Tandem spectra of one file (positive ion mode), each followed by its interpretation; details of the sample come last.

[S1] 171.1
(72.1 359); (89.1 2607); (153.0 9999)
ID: Ion formula probably C7H11N2O3+. A better scan would help confirm this. Observed at 10.6 min. Collision energy 35.

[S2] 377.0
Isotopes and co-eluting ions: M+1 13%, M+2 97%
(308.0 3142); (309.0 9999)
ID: Likely inorganic or metal-containing ion. A better scan would help confirm this. Observed at 10.6 min. Collision energy 35.

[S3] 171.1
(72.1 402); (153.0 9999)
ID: Ion formula probably C7H11N2O3+. A better scan would help confirm this. Observed at 10.6 min. Collision energy 35.

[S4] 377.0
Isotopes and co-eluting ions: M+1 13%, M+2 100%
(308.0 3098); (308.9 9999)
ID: Likely inorganic or metal-containing ion. A better scan would help confirm this. Observed at 10.6 min. Collision energy 35.

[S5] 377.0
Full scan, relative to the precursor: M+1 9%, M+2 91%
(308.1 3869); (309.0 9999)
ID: Likely inorganic or metal-containing ion. A better scan would help confirm this. Observed at 10.7 min. Collision energy 35.

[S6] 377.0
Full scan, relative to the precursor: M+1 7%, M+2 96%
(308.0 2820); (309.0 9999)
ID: Likely inorganic or metal-containing ion. A better scan would help confirm this. Observed at 10.7 min. Collision energy 35.

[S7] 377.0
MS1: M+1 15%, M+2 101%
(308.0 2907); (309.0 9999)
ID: Likely inorganic or metal-containing ion. A better scan would help confirm this. Observed at 10.7 min. Collision energy 35.

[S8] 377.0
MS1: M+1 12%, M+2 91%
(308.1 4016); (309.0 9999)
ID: Likely inorganic or metal-containing ion. A better scan would help confirm this. Observed at 10.8 min. Collision energy 35.

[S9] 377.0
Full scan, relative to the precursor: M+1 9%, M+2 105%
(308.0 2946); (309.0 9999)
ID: Likely inorganic or metal-containing ion. A better scan would help confirm this. Observed at 10.8 min. Collision energy 35.

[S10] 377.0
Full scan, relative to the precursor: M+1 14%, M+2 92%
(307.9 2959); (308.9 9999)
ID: Likely inorganic or metal-containing ion. A better scan would help confirm this. Observed at 10.8 min. Collision energy 35.

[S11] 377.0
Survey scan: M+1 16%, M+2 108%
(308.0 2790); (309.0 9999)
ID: Likely inorganic or metal-containing ion. A better scan would help confirm this. Observed at 10.9 min. Collision energy 35.

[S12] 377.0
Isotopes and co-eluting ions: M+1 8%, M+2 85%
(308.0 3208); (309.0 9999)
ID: Likely inorganic or metal-containing ion. A better scan would help confirm this. Observed at 10.9 min. Collision energy 35.

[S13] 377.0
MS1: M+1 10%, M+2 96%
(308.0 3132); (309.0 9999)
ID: Likely inorganic or metal-containing ion. Observed at 10.9 min. Collision energy 35.

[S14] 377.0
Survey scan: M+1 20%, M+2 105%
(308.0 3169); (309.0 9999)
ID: Likely inorganic or metal-containing ion. A better scan would help confirm this. Observed at 11.0 min. Collision energy 35.

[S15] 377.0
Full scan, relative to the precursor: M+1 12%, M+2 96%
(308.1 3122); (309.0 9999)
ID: Likely inorganic or metal-containing ion. A better scan would help confirm this. Observed at 11.0 min. Collision energy 35.

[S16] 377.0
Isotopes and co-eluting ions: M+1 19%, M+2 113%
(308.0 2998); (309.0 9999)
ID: Likely inorganic or metal-containing ion. A better scan would help confirm this. Observed at 11.0 min. Collision energy 35.

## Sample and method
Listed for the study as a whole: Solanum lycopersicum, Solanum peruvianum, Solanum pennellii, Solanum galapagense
Instrument: LTQ-FT (Thermo Fisher Scientific)
Sample: tissue: fruit; organism: Solanum lycopersicum; cultivar: Furikoma
Data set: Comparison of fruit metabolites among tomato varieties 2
